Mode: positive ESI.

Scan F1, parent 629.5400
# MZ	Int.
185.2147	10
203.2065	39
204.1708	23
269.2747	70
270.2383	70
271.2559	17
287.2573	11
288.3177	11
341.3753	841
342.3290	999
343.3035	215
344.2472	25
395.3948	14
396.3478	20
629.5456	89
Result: Tentative composition C41H71O4+. The selected precursor is its M+2 isotope peak. RT 17.0 min.

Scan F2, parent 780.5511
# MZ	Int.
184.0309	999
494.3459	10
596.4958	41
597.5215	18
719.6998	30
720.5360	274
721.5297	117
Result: Likely the lipid PC 36:5 (C44H78NO8P, [M+H]+). This scan alone may not settle the call. RT 17.3 min.

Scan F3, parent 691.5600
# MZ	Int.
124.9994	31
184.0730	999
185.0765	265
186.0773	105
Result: Likely inorganic or metal-containing ion. This scan alone may not settle the call. RT 17.2 min.

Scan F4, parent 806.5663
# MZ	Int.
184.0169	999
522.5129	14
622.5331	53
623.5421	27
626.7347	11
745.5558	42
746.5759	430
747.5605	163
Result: Tentative composition C46H81NO8P+. This scan alone may not settle the call. RT 17.9 min.

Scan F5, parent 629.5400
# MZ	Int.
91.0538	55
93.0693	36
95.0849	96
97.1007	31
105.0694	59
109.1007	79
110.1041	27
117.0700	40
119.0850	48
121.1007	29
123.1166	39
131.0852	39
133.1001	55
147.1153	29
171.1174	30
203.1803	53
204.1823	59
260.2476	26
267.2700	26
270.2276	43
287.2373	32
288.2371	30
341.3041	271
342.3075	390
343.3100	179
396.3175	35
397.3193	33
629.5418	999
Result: Tentative composition C41H71O4+. The selected precursor is its M+2 isotope peak. RT 17.2 min.

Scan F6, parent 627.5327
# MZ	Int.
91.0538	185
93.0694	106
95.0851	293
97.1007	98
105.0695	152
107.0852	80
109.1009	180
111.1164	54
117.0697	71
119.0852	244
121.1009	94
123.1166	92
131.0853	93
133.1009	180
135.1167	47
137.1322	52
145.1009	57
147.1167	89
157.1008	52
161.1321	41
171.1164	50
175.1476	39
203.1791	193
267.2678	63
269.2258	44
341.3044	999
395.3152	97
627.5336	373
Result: Tentative composition C41H71O4+. RT 17.2 min.
Fragment ions: 91.0538 = C7H7+ | 93.0694 = C7H9+ | 95.0851 = C7H11+ | 97.1007 = C7H13+ | 105.0695 = C8H9+ | 107.0852 = C8H11+ | 109.1009 = C8H13+ | 111.1164 = C8H15+ | 117.0697 = C9H9+ | 119.0852 = C9H11+ | 121.1009 = C9H13+ | 123.1166 = C9H15+ | 131.0853 = C10H11+ | 133.1009 = C10H13+ | 135.1167 = C10H15+ | 137.1322 = C10H17+ | 145.1009 = C11H13+ | 147.1167 = C11H15+ | 157.1008 = C12H13+ | 161.1321 = C12H17+ | 171.1164 = C13H15+ | 203.1791 = C15H23+ | 267.2678 = C18H35O+ | 269.2258 = C20H29+ | 341.3044 = C21H41O3+ | 395.3152 = C24H43O4+ | 627.5336 = precursor

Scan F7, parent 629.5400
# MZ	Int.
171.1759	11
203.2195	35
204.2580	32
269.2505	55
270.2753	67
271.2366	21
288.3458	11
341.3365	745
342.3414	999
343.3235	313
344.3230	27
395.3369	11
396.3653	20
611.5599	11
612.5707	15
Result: Tentative composition C41H71O4+. The selected precursor is its M+2 isotope peak. RT 17.2 min.

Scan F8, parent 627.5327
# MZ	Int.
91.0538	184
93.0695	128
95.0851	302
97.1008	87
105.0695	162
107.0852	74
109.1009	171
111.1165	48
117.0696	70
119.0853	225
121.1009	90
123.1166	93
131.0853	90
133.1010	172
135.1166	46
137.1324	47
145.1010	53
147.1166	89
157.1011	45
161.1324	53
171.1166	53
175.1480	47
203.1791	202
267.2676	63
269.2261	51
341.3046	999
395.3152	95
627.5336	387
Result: Tentative composition C41H71O4+. RT 17.0 min.
Fragment ions: 91.0538 = C7H7+ | 93.0695 = C7H9+ | 95.0851 = C7H11+ | 97.1008 = C7H13+ | 105.0695 = C8H9+ | 107.0852 = C8H11+ | 109.1009 = C8H13+ | 111.1165 = C8H15+ | 117.0696 = C9H9+ | 119.0853 = C9H11+ | 121.1009 = C9H13+ | 123.1166 = C9H15+ | 131.0853 = C10H11+ | 133.1010 = C10H13+ | 135.1166 = C10H15+ | 137.1324 = C10H17+ | 145.1010 = C11H13+ | 147.1166 = C11H15+ | 157.1011 = C12H13+ | 161.1324 = C12H17+ | 171.1166 = C13H15+ | 175.1480 = C13H19+ | 203.1791 = C15H23+ | 267.2676 = C18H35O+ | 269.2261 = C20H29+ | 341.3046 = C21H41O3+ | 395.3152 = C24H43O4+ | 627.5336 = precursor

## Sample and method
Instrument: LTQ Velos ETD
Method: LC-MS/MS lipidomics positive mode
Run type: pooled QC
Title: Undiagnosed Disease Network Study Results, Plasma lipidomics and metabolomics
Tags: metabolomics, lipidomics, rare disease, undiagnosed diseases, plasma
